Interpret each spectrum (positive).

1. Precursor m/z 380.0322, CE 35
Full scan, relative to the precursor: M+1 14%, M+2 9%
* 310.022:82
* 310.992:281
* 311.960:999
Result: Reads as inorganic or metal-containing ion. Confidence 0.80. RT 30.1 min.

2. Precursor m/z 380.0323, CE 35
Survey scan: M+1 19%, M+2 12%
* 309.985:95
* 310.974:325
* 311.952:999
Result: Reads as inorganic or metal-containing ion. A better scan would help confirm this. Confidence 0.78. RT 30.1 min.

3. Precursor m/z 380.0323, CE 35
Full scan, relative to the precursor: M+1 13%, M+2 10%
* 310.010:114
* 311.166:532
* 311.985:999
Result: Reads as inorganic or metal-containing ion. A better scan would help confirm this. Confidence 0.78. RT 30.2 min.

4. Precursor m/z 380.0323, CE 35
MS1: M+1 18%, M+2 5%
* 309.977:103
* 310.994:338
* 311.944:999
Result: Reads as inorganic or metal-containing ion. A better scan would help confirm this. Confidence 0.78. RT 30.3 min.

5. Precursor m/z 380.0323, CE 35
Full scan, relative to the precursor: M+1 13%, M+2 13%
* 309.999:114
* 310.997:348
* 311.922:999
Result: Reads as inorganic or metal-containing ion. A better scan would help confirm this. Confidence 0.78. RT 30.3 min.

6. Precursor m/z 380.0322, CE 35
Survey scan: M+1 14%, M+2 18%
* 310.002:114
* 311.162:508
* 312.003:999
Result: Reads as inorganic or metal-containing ion. A better scan would help confirm this. Confidence 0.78. RT 30.3 min.

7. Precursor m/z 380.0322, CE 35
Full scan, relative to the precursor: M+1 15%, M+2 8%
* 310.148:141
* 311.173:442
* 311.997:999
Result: Reads as inorganic or metal-containing ion. A better scan would help confirm this. Confidence 0.78. RT 30.3 min.

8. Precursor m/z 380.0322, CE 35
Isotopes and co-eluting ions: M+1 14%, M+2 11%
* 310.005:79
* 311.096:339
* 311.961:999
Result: Reads as inorganic or metal-containing ion. A better scan would help confirm this. Confidence 0.78. RT 30.4 min.

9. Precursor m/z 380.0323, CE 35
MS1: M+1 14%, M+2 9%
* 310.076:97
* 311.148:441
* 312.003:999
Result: Reads as inorganic or metal-containing ion. A better scan would help confirm this. Confidence 0.78. RT 30.4 min.

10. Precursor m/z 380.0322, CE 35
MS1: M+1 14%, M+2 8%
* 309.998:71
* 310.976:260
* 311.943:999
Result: Reads as inorganic or metal-containing ion. Confidence 0.80. RT 30.4 min.

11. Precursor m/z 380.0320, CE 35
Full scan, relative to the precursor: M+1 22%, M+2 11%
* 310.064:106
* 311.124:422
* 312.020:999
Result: Reads as inorganic or metal-containing ion. A better scan would help confirm this. Confidence 0.78. RT 30.5 min.

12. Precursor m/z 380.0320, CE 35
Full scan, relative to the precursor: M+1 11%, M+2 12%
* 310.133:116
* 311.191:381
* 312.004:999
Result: Reads as inorganic or metal-containing ion. A better scan would help confirm this. Confidence 0.78. RT 30.5 min.

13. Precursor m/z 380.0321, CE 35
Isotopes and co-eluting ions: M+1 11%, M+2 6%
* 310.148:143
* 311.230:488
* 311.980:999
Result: Reads as inorganic or metal-containing ion. A better scan would help confirm this. Confidence 0.78. RT 30.5 min.

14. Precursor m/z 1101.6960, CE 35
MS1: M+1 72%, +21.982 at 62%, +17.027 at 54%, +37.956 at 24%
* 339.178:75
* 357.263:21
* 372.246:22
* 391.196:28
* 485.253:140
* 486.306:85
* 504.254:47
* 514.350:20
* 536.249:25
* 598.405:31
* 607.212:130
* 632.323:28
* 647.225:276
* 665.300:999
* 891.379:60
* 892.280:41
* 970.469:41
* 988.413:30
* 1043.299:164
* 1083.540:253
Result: [M+H]+ of C60H92N8O11; a weak lead is Aureobasidin A, CCC(C)C1NC(=O)C2CCCN2C(=O)C(Cc2ccccc2)N(C)C(=O)C(Cc2ccccc2)NC(=O)C(C(C)C)N(C)C(=O)C(C(C)CC)OC(=O)C(C(C)(C)O)N(C)C(=O)C(CC(C)C)NC(=O)C(C(C)C)N(C)C1=O or something close to it. Confidence 0.52. RT 30.6 min.
Possible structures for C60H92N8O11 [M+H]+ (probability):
  Aureobasidin A, CCC(C)C1NC(=O)C2CCCN2C(=O)C(Cc2ccccc2)N(C)C(=O)C(Cc2ccccc2)NC(=O)C(C(C)C)N(C)C(=O)C(C(C)CC)OC(=O)C(C(C)(C)O)N(C)C(=O)C(CC(C)C)NC(=O)C(C(C)C)N(C)C1=O: 32%
  not listed: 68%

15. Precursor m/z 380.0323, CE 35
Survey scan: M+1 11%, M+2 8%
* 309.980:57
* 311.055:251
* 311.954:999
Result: Reads as inorganic or metal-containing ion. A better scan would help confirm this. Confidence 0.78. RT 30.6 min.

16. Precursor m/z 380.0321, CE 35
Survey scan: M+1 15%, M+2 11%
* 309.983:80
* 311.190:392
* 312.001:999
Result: Reads as inorganic or metal-containing ion. A better scan would help confirm this. Confidence 0.78. RT 30.6 min.

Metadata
Source given for the study: Spinacia oleracea
MS platform: LTQ-FT (Thermo Fisher Scientific)
Run details: cultivar: Wasesaradaakari; organism: Spinacia oleracea; treatment: no film
